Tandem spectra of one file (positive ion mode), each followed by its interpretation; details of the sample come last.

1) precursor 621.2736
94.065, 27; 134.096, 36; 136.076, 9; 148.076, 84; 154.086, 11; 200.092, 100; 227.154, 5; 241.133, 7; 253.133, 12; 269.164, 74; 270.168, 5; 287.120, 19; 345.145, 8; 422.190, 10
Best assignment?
By mass alone: 154.086 C8H12NO2+, 136.076 C8H10NO+, 134.096 C9H12N+, 94.065 C6H8N+. Elutes at 179 s.

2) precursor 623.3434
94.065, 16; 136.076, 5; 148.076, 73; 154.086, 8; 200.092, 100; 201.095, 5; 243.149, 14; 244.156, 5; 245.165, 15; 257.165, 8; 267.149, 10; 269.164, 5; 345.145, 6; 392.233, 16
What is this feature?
By mass alone: 154.086 C8H12NO2+, 94.065 C6H8N+. Elutes at 176 s.

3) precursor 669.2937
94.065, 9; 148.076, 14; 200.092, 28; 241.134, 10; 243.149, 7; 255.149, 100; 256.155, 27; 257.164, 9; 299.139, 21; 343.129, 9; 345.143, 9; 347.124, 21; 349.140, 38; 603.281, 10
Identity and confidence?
By mass alone: 94.065 C6H8N+. Elutes at 182 s.

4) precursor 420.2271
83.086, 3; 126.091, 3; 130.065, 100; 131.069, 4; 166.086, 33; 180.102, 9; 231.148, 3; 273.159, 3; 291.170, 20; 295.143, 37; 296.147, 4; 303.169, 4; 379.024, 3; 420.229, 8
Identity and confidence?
Ranked ion formulas (unconfirmed): C25H30N3O3+, score 0.69. If right, neutral C25H29N3O3, [M+H]+. Assuming C25H30N3O3+: peaks explained: 295.143 C18H19N2O2+, 291.170 C16H23N2O3+, 180.102 C10H14NO2+, 166.086 C9H12NO2+, 130.065 C9H8N+. Elutes at 183 s.

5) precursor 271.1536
81.070, 18 C6H9+ (loss of C8H14O5); 93.070, 16 C7H9+ (loss of C7H14O5); 95.086, 15 C7H11+ (loss of C7H12O5); 107.085, 15 C8H11+ (loss of C6H12O5); 134.096, 26; 135.081, 21 C9H11O+ (loss of C5H12O4); 137.060, 88 C8H9O2+ (loss of C6H14O3); 181.086, 62 C10H13O3+ (loss of C4H10O2); 181.122, 21 C11H17O2+ (loss of C3H6O3); 195.138, 15 C12H19O2+ (loss of C2H4O3); 207.138, 18 C13H19O2+ (loss of CH2O2 + H2O); 237.149, 100; 238.156, 15; 253.195, 16
Which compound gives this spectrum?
Best ion formula, uncertain: C14H23O5+. Confidence 0.79. Elutes at 181 s.

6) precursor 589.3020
94.065, 11 C6H8N+; 148.076, 40 C9H10NO+; 154.086, 10 C8H12NO2+; 170.081, 15 C8H12NO3+; 198.076, 59 C9H12NO4+; 200.092, 31 C9H14NO4+; 243.149, 25 C15H19N2O+; 255.149, 29 C16H19N2O+; 257.165, 30 C16H21N2O+; 299.138, 12 C17H19N2O3+; 301.154, 5 C17H21N2O3+; 345.145, 100 C18H21N2O5+; 346.148, 10; 390.218, 14 C24H28N3O2+ (loss of C9H13NO4)
Which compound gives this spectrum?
[M+H]+ of C33H40N4O6; a weak lead is C=CC1=C(C)C(=O)NC1Cc1[nH]c(Cc2[nH]c3c(c2C)C(=O)CC3=C2NC(C(=O)O)C(C)C2CCC(=O)O)c(CC)c1C or something close to it. Class: Tetrapyrroles and derivatives. Confidence 0.51. Elutes at 174 s.
Candidates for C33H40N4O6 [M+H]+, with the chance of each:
- 0.22 C=CC1=C(C)C(=O)NC1Cc1[nH]c(Cc2[nH]c3c(c2C)C(=O)CC3=C2NC(C(=O)O)C(C)C2CCC(=O)O)c(CC)c1C
- 0.04 C=CC1=C(C)C(=O)NC1Cc1[nH]c(Cc2[nH]c3c(c2C)C(=O)CC3=C2NC(CC(=O)O)C(C)C2CC(=O)O)c(CC)c1C
- 0.74 other

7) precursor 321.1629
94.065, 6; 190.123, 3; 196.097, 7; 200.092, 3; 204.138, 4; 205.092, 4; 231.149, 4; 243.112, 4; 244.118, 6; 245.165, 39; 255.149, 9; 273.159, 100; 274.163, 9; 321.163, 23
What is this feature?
Ranked ion formulas (unconfirmed): C17H25N2O2S+, score 0.34. Mass differences fit CH4S to 273.159. By mass alone: 94.065 C6H8N+. Elutes at 182 s.

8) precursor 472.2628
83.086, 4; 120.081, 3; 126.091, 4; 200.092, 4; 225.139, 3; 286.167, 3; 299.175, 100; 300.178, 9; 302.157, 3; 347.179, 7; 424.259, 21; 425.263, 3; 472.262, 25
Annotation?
Ranked ion formulas (unconfirmed): C26H38N3O3S+, score 0.22. Mass differences fit CH4S to 424.259. Elutes at 178 s.

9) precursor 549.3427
227.154, 3; 285.160, 2; 299.175, 41 C18H23N2O2+; 300.182, 100 C18H24N2O2+•; 301.187, 10; 424.259, 11 C25H34N3O3+ (loss of C7H11NO); 425.267, 14; 426.273, 2; 549.343, 36 precursor
Which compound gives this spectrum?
Best ion formula, uncertain: C32H45N4O4+. Another ion of the same compound would help confirm this. Confidence 0.64. Elutes at 179 s.

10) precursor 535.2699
55.055, 8 C4H7+; 83.086, 12 C6H11+; 94.065, 5 C6H8N+; 126.091, 8 C7H12NO+; 200.092, 8; 245.107, 4 C17H13N2+; 247.123, 10 C17H15N2+; 255.149, 4; 293.128, 38 C18H17N2O2+; 294.131, 4; 409.178, 6; 410.186, 100 C26H24N3O2+ (loss of C7H11NO); 411.190, 14; 535.270, 79 precursor
What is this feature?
Best ion formula, uncertain: C33H35N4O3+. Confidence 0.53. Elutes at 176 s.

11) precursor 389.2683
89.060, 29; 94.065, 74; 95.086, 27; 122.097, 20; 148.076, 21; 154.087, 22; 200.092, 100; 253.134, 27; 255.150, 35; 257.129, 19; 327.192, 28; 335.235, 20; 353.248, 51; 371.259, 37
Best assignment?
Best ion formula, uncertain: C24H37O4+. Elutes at 179 s.

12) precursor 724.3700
94.065, 11 C6H8N+; 130.065, 18 C9H8N+; 148.076, 100 C9H10NO+; 149.079, 4; 150.091, 6 C9H12NO+; 154.086, 5 C8H12NO2+; 200.092, 75 C9H14NO4+; 259.144, 4; 261.159, 5 C15H21N2O2+; 347.160, 4; 376.202, 5 C23H26N3O2+; 386.186, 5 C24H24N3O2+; 396.228, 11 C23H30N3O3+; 525.285, 5
What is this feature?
Best ion formula, uncertain: C41H50N5O7+. Confidence 0.69. Elutes at 181 s.

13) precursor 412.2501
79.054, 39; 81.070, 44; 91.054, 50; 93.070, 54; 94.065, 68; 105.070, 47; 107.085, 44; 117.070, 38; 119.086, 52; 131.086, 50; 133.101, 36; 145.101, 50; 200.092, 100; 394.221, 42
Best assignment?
Ranked ion formulas (unconfirmed): C22H38NO4S+, score 0.77. Assuming C22H38NO4S+: fragment formulas: 200.092 C9H14NO4+, 145.101 C11H13+, 133.101 C10H13+, 131.086 C10H11+, 119.086 C9H11+, 117.070 C9H9+, 107.085 C8H11+, 105.070 C8H9+, 94.065 C6H8N+, 93.070 C7H9+, 91.054 C7H7+, 81.070 C6H9+, 79.054 C6H7+. Elutes at 175 s.

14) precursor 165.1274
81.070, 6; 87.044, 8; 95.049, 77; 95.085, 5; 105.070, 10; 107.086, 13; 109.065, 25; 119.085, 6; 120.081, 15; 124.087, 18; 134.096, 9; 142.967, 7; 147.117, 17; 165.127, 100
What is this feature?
Ranked ion formulas (unconfirmed): C11H17O+, score 0.89. Assuming C11H17O+: fragments: 147.117 C11H15+, 119.085 C9H11+, 109.065 C7H9O+, 107.086 C8H11+, 105.070 C8H9+, 95.085 C7H11+, 95.049 C6H7O+, 81.070 C6H9+. Mass differences fit H2O to 147.117, C4H8 to 109.065. Elutes at 177 s.

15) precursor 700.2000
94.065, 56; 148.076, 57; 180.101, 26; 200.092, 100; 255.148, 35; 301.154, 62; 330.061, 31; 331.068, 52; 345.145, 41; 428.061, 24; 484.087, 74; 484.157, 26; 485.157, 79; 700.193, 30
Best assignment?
By mass alone: 94.065 C6H8N+. Elutes at 178 s.

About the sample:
Source given for the study: environmental samples
MS platform: Q Exactive
Preparation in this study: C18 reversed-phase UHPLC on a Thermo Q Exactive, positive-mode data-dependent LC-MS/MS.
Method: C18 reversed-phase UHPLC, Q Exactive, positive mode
Study: EMP 500 Metabolomics
